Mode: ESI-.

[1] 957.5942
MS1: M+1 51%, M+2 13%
(281.249, 100)[C18H33O2-] (282.252, 6) (478.292, 31)
Call: Ion formula probably C46H91N2O14P2-. Class: Glycerophospholipids. Confidence 0.83. tR 3.2 min. Energy setting: 30.

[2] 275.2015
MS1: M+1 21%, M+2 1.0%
(59.014, 11)[C2H3O2-] (76.913, 2) (87.008, 3) (99.045, 3)[C5H7O2- loss of C13H20] (109.897, 2) (143.071, 3) (156.093, 2) (158.812, 2) (162.797, 2) (177.165, 3)[C13H21- loss of C5H6O2] (231.213, 11)[C17H27- loss of CO2] (275.202, 100)[C18H27O2- precursor]
Call: A weak lead: FA 18:4, C18H28O2, [M-H]-. Confidence 0.56. tR 3.2 min. Energy setting: 30.

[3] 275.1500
(52.971, 29) (57.035, 32)[C3H5O-] (59.014, 100)[C2H3O2-] (67.984, 29) (87.009, 43)[C3H3O3- loss of C10H20O3] (107.086, 30)[C8H11- loss of C5H12O6] (231.212, 93) (275.151, 93)[C13H23O6- precursor]
Call: Ion formula probably C13H23O6-. Confidence 0.65. The spectrum may be mixed. tR 3.2 min. Energy setting: 30.

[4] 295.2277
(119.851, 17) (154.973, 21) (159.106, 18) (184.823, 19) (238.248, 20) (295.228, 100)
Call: Ion formula probably C18H31O3-. Another ion of the same compound would help confirm this. The spectrum may be mixed. tR 3.3 min. Energy setting: 30.

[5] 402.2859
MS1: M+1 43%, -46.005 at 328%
(59.014, 100)[C2H3O2-] (70.911, 11) (78.988, 11) (86.025, 16)[C3H4NO2-] (87.009, 15)[C3H3O3-] (88.084, 14) (280.228, 63)[C17H30NO2- loss of C4H10O4] (310.239, 29)[C18H32NO3- loss of C3H8O3] (313.817, 16) (326.978, 15) (383.035, 12)
Call: Composition C21H40NO6-; not identified further. A better scan would help confirm this. Confidence 0.92. tR 3.3 min. Energy setting: 30.

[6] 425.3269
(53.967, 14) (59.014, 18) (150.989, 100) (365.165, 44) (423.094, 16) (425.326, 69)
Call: Composition C25H45O5-; not identified further. A better scan would help confirm this. Much of the strong signal is not assigned to this ion. The spectrum may be mixed. tR 3.2 min. Energy setting: 30.

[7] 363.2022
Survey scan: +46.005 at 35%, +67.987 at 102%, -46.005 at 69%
(59.014, 100)[C2H3O2-] (110.014, 29) (250.792, 27) (277.839, 32)
Call: Ion formula probably C17H31O8-. Confidence 0.64. tR 3.2 min. Energy setting: 30.

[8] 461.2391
(59.014, 100)[C2H3O2-] (69.538, 17) (74.655, 19) (87.009, 44)[C3H3O3-] (321.041, 22)
Call: Composition C22H37O10-; not identified further. A better scan would help confirm this. Confidence 0.93. The spectrum may be mixed. tR 3.3 min. Energy setting: 30.

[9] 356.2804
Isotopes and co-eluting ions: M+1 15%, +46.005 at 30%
(59.014, 100)[C2H3O2-] (86.945, 4) (240.159, 5)
Call: Ion formula probably C20H38NO4-. Confidence 0.77. tR 3.2 min. Energy setting: 30.
Chance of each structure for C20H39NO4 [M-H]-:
- 2-[2-(dioctylamino)-2-oxoethoxy]acetic acid, CCCCCCCCN(CCCCCCCC)C(=O)COCC(=O)O (13%)
- not listed (87%)

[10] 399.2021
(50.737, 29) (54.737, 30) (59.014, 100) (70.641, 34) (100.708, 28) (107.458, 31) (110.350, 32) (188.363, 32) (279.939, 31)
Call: Ion formula probably C20H31O8-. A better scan would help confirm this. Much of the strong signal is not assigned to this ion. The spectrum may be mixed. tR 3.2 min. Energy setting: 30.

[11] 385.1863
(57.034, 40)[C3H5O-] (59.014, 100)[C2H3O2-] (114.903, 41)
Call: Ion formula probably C19H29O8-. Confidence 0.86. The spectrum may be mixed. tR 3.2 min. Energy setting: 30.

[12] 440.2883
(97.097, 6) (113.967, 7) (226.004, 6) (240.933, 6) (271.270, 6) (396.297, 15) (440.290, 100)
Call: Composition C28H39O4-; not identified further. What was isolated is the M+1 isotope of that ion. tR 3.3 min. Energy setting: 30.

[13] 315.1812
(59.014, 100)[C2H3O2-] (70.030, 72) (87.009, 17)[C3H3O3-] (267.253, 26) (315.182, 39)[C16H27O6- precursor]
Call: Ion formula probably C16H27O6-. Confidence 0.64. The spectrum may be mixed. tR 3.2 min. Energy setting: 30.

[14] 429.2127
(59.014, 100)[C2H3O2-] (61.901, 17) (66.084, 16) (67.020, 18)[C4H3O-] (87.009, 25)[C3H3O3-] (106.943, 17) (112.986, 17)
Call: Ion formula probably C21H33O9-. Confidence 0.60. The spectrum may be mixed. tR 3.3 min. Energy setting: 30.

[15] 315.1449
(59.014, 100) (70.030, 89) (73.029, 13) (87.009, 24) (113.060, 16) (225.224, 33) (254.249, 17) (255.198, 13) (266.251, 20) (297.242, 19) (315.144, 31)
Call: Ion formula probably C15H23O7-. A better scan would help confirm this. The spectrum may be mixed. tR 3.2 min. Energy setting: 30.

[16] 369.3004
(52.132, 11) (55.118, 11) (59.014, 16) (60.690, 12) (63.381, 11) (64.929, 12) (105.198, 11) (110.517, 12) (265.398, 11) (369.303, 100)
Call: Composition C22H41O4-; not identified further. A better scan would help confirm this. The spectrum may be mixed. tR 3.2 min. Energy setting: 30.

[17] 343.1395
(59.014, 100)[C2H3O2-] (113.061, 28)[C6H9O2-] (117.103, 34) (215.814, 28)
Call: Ion formula probably C16H23O8-. Confidence 0.85. The spectrum may be mixed. tR 3.2 min. Energy setting: 30.

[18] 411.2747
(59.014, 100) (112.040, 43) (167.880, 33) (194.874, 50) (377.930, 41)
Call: Ion formula probably C23H39O6-. The spectrum may be mixed. tR 3.2 min. Energy setting: 30.

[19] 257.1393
(59.014, 22)[C2H3O2- loss of C11H18O3] (87.009, 46)[C3H3O3- loss of C10H18O2] (87.045, 24)[C4H7O2- loss of C9H14O3] (97.066, 24)[C6H9O- loss of C7H12O4] (113.061, 20)[C6H9O2- loss of C7H12O3] (137.061, 25)[C8H9O2- loss of C5H12O3] (153.092, 35)[C9H13O2- loss of C4H8O3] (155.071, 22)[C8H11O3- loss of C5H10O2] (177.981, 18) (190.064, 20) (197.082, 28)[C10H13O4- loss of C3H8O] (213.114, 29)[C11H17O4- loss of C2H4O] (239.126, 24) (246.136, 23) (257.140, 100)[C13H21O5- precursor]
Call: Ion formula probably C13H21O5-. Confidence 0.86. The spectrum may be mixed. tR 3.2 min. Energy setting: 30.

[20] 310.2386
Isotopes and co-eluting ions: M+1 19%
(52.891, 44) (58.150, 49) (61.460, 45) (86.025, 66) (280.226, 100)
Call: Composition C18H32NO3-; not identified further. A better scan would help confirm this. tR 3.2 min. Energy setting: 30.

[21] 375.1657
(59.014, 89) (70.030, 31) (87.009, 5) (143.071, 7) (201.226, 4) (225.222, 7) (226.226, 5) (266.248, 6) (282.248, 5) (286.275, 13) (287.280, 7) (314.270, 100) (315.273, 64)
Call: Composition C17H27O9-; not identified further. A better scan would help confirm this. Much of the strong signal is not assigned to this ion. The spectrum may be mixed. tR 3.2 min. Energy setting: 30.

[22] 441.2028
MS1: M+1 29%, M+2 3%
(59.014, 1)[C2H3O2-] (294.148, 1)[C16H22O5-•] (384.132, 1)[C20H20N2O6-•] (441.203, 100)[C24H29N2O6- precursor]
Call: Ion formula probably C24H29N2O6-. Confidence 0.54. tR 3.3 min. Energy setting: 30.

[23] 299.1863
(59.014, 100)[C2H3O2-] (87.008, 52)[C3H3O3-] (113.894, 29) (217.004, 51) (223.249, 29) (281.213, 31)
Call: Ion formula probably C16H27O5-. Confidence 0.60. The spectrum may be mixed. tR 3.3 min. Energy setting: 30.

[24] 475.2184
(57.035, 27)[C3H5O-] (58.998, 18) (59.014, 100)[C2H3O2-] (97.066, 40)[C6H9O-] (101.025, 20)[C4H5O3-] (172.914, 21) (234.767, 19) (411.150, 18)
Call: Ion formula probably C22H35O11-. Confidence 0.65. The spectrum may be mixed. tR 3.2 min. Energy setting: 30.

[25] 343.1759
(59.014, 100)[C2H3O2-] (64.795, 28) (156.126, 30)
Call: Composition C17H27O7-; not identified further. A better scan would help confirm this. Confidence 0.97. The spectrum may be mixed. tR 3.2 min. Energy setting: 30.

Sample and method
Organism: Caenorhabditis elegans
Acquired on: Thermo Orbitrap ID-X Tribrid
Medium: NGM plates with OP50, 51 mM NaCl
Material: whole worms (day 1 adults)
Time: day 1 adult
Method: negative mode lipidomics, C18
Genotype: wild type
Sample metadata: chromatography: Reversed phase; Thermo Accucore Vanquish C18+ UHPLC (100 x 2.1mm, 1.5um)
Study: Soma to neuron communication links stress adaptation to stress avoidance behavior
